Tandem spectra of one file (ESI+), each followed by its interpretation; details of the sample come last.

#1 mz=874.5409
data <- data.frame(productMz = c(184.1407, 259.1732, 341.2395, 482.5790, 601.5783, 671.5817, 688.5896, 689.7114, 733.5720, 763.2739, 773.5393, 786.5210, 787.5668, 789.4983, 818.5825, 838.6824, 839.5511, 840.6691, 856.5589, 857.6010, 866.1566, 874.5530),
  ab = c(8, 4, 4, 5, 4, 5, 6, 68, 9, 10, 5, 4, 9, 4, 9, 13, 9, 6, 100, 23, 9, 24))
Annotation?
Ion formula probably C45H81NO13P+. This ion alone may not settle the call. Some main peaks are unassigned, so the spectrum may be mixed. Observed at 23.2 min.

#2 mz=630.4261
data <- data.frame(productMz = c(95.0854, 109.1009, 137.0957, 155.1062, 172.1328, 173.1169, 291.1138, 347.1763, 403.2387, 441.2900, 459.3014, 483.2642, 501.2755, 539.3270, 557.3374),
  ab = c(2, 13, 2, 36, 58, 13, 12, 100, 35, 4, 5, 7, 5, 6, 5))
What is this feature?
Ion formula probably C37H61NO5P+. Estimated probability 0.66. Observed at 23.2 min.
Assigned peaks: 109.1009 = C8H13+ | 155.1062 = C9H15O2+ | 172.1328 = C9H18NO2+ | 291.1138 = C16H20O3P+ | 347.1763 = C20H28O3P+ | 403.2387 = C24H36O3P+ | 459.3014 = C28H44O3P+ | 501.2755 = C29H42O5P+ | 557.3374 = C33H50O5P+ (C4H11N lost)

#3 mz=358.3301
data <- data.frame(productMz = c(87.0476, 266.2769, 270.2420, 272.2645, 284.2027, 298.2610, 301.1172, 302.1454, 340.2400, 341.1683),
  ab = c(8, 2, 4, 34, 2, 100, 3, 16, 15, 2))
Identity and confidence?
Ion formula probably C21H44NO3+. This scan alone may not settle the call. Some main peaks are unassigned, so the spectrum may be mixed. Observed at 23.3 min.

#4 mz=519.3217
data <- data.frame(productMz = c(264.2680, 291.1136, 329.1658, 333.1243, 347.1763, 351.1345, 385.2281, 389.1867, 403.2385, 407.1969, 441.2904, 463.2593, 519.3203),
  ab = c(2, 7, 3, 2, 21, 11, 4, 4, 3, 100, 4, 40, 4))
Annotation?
Mass differences fit C4H8 to 463.2593. Tentative formulas, best first: C32H43N2O4+ (95% of fragment height). Observed at 23.4 min.

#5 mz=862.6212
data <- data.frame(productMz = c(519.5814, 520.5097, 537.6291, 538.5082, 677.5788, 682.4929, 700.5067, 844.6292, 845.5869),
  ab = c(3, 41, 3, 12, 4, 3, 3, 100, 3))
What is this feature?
Ion formula probably C46H88NO13+. This scan alone may not settle the call. Some main peaks are unassigned, so the spectrum may be mixed. Observed at 23.5 min.

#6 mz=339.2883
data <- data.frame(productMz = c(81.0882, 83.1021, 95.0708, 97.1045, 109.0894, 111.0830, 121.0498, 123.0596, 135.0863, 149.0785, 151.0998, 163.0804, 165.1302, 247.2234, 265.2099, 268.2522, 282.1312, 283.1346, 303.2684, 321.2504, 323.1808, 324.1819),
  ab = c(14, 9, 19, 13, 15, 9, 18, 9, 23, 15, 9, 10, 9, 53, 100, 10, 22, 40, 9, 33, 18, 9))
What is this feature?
Ion formula probably C21H39O3+. Some main peaks are unassigned, so the spectrum may be mixed. Observed at 23.6 min.

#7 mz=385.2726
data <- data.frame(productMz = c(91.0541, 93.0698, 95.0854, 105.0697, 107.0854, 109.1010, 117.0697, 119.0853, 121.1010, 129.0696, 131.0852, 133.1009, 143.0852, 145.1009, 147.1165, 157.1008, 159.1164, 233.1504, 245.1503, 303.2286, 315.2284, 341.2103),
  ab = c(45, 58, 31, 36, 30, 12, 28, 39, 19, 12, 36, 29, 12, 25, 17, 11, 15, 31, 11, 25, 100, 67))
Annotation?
Ion formula C25H37O3+; adduct and structure open. Estimated probability 0.94. Observed at 23.6 min.
Assigned peaks: 91.0541 = C7H7+ | 93.0698 = C7H9+ | 95.0854 = C7H11+ | 105.0697 = C8H9+ | 107.0854 = C8H11+ | 109.1010 = C8H13+ | 117.0697 = C9H9+ | 119.0853 = C9H11+ | 121.1010 = C9H13+ | 129.0696 = C10H9+ | 131.0852 = C10H11+ | 133.1009 = C10H13+ | 143.0852 = C11H11+ | 145.1009 = C11H13+ | 147.1165 = C11H15+ | 157.1008 = C12H13+ | 159.1164 = C12H15+ | 341.2103 = C22H29O3+ (C3H8 lost)

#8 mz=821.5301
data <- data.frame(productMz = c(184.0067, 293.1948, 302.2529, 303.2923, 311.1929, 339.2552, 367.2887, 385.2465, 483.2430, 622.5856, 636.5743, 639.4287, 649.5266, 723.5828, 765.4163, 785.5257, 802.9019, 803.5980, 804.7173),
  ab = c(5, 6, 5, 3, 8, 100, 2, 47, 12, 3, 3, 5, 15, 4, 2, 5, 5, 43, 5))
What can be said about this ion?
Ion formula probably C46H78O10P+. This scan alone may not settle the call. Observed at 23.6 min.

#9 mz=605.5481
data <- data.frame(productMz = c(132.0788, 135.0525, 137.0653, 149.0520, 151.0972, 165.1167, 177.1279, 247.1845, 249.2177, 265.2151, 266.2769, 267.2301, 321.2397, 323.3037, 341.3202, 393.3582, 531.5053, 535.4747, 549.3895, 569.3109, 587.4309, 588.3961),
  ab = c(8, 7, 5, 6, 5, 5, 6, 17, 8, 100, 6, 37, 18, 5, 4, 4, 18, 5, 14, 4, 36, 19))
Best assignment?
C39H73O4+; most likely C39H74O5 as [M+H-H2O]+. No structure assigned. Likely class: Glycerolipids. This scan alone may not settle the call. Estimated probability 0.88. Observed at 23.7 min.
Assigned peaks: 177.1279 = C12H17O+ | 265.2151 = C17H29O2+ | 267.2301 = C17H31O2+

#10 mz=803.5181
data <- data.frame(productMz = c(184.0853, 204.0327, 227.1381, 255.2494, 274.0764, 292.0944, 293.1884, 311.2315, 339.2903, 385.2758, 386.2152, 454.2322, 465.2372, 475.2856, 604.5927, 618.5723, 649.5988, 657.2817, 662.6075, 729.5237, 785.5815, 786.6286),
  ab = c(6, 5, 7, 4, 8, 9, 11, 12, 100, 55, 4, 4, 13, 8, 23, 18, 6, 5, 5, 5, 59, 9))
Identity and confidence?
Ion formula probably C46H76O9P+. Estimated probability 0.58. Observed at 23.8 min.
Assigned peaks: 339.2903 = C21H39O3+ | 465.2372 = C25H38O6P+ | 618.5723 = C44H74O+• | 729.5237 = C44H74O6P+ (C2H2O3 lost)

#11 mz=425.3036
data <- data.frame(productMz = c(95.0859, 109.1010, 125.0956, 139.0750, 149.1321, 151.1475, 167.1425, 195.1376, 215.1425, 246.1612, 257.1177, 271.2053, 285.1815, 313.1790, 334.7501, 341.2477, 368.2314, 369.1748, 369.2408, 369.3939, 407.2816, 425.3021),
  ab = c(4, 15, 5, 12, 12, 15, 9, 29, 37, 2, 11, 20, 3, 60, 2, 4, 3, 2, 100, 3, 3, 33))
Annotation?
C28H41O3+; most likely C28H40O3 as [M+H]+. No structure assigned. Estimated probability 0.80. Observed at 23.9 min.
Assigned peaks: 109.1010 = C8H13+ | 125.0956 = C8H13O+ | 139.0750 = C8H11O2+ | 149.1321 = C11H17+ | 151.1475 = C11H19+ | 167.1425 = C11H19O+ | 195.1376 = C12H19O2+ | 215.1425 = C15H19O+ | 257.1177 = C16H17O3+ | 271.2053 = C19H27O+ | 313.1790 = C20H25O3+ | 341.2477 = C23H33O2+ (C5H8O lost) | 369.2408 = C24H33O3+ (C4H8 lost) | 425.3021 = C28H41O3+ precursor

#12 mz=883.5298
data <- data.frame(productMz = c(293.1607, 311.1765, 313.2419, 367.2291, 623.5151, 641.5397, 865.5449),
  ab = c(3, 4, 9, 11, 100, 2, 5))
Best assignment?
A weak lead: PI 38:6, C47H79O13P, [M+H]+. This scan alone may not settle the call. Estimated probability 0.67. Observed at 23.9 min.
Assigned peaks: 311.1765 = C17H28O3P+

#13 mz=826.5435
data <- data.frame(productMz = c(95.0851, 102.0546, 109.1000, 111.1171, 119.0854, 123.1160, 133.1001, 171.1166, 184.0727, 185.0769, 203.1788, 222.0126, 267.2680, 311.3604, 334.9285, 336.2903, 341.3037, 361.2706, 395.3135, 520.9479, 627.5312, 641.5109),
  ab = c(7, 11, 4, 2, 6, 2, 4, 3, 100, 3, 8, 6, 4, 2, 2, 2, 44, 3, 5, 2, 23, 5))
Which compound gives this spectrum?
By mass alone: 119.0854 C9H11+, 102.0546 C4H8NO2+, 95.0851 C7H11+. Observed at 24.0 min.

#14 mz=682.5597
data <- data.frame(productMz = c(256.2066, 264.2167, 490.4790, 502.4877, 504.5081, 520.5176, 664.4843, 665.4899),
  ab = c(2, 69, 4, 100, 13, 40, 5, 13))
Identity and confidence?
Ion formula probably C40H76NO7+. This scan alone may not settle the call. Observed at 24.0 min.

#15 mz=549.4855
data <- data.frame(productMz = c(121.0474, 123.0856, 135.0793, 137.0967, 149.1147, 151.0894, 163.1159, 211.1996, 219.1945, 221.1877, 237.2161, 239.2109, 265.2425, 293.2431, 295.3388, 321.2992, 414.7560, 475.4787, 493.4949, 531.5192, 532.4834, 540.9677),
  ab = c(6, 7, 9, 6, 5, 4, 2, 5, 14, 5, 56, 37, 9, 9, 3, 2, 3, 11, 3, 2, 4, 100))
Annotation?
Ion formula C35H65O4+; adduct and structure open. This scan alone may not settle the call. Some main peaks are unassigned, so the spectrum may be mixed. Observed at 24.0 min.

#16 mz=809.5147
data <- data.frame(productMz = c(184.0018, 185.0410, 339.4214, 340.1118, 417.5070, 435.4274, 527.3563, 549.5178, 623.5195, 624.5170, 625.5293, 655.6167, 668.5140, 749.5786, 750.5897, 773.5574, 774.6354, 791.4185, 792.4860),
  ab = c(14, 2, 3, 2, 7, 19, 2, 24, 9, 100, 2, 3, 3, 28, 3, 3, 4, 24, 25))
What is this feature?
Ion formula probably C41H78O13P+. This scan alone may not settle the call. Observed at 24.1 min.

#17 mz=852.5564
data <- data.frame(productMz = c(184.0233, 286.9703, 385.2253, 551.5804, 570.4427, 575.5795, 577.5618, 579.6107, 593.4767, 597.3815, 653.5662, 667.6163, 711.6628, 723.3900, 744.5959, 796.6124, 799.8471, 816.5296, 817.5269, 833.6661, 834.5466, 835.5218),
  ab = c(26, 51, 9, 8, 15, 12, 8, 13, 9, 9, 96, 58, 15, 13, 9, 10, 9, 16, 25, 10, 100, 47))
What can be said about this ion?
Ion formula probably C43H83NO13P+. This ion alone may not settle the call. Observed at 24.1 min.

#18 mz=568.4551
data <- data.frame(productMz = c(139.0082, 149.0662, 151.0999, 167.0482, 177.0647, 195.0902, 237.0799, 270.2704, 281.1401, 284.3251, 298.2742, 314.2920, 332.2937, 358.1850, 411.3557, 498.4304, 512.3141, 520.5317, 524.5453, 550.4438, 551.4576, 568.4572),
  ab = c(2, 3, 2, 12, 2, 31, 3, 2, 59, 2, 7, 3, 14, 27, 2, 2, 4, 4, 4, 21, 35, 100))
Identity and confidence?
Ion formula probably C33H62NO6+. Observed at 24.1 min.

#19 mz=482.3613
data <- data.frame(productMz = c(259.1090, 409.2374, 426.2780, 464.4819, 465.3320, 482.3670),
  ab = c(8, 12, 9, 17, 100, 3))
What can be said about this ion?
Tentative formulas, best first: C24H53NO6P+ (47% of fragment height). Observed at 24.2 min.

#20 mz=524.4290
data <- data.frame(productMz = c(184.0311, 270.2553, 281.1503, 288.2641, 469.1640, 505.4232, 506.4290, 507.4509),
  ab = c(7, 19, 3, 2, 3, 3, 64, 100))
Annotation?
Ion formula probably C31H58NO5+. This scan alone may not settle the call. Some main peaks are unassigned, so the spectrum may be mixed. Observed at 24.2 min.

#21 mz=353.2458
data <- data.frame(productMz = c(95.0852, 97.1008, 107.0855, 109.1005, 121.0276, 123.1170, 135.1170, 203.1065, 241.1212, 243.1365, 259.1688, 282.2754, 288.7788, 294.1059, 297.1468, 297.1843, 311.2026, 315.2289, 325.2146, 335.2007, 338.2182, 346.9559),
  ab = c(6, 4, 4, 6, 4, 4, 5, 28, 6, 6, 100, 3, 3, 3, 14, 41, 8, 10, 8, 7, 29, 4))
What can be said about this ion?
Mass differences fit C4H8 to 297.1843. By mass alone: 109.1005 C8H13+, 95.0852 C7H11+. Tentative formulas, best first: C24H33O2+ (67% of fragment height). Observed at 24.2 min.

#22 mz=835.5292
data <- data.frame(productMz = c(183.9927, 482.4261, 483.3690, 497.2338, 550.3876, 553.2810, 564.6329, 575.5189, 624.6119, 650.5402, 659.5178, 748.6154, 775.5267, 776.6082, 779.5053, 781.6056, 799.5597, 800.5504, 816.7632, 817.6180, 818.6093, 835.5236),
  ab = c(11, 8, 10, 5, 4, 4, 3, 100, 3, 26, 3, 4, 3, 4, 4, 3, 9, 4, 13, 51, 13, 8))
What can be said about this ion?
Ion formula probably C48H76NaO10+. Estimated probability 0.59. Observed at 24.2 min.
Assigned peaks: 483.3690 = C28H51O6+ | 497.2338 = C23H38NaO10+ | 553.2810 = C32H41O8+ | 575.5189 = C41H67O+ | 835.5236 = C48H76NaO10+ precursor

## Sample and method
Organism: Homo sapiens
MS platform: LTQ Orbitrap Velos
Preparation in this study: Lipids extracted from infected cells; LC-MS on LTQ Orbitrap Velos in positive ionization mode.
Strain: 2B4
Dose: MOI 5
Treatment: icSARS-CoV infection
Time: 72 h post-infection
Method: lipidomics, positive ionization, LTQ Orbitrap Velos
Material: cells
Dataset: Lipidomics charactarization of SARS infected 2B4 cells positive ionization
Tags: proteomics
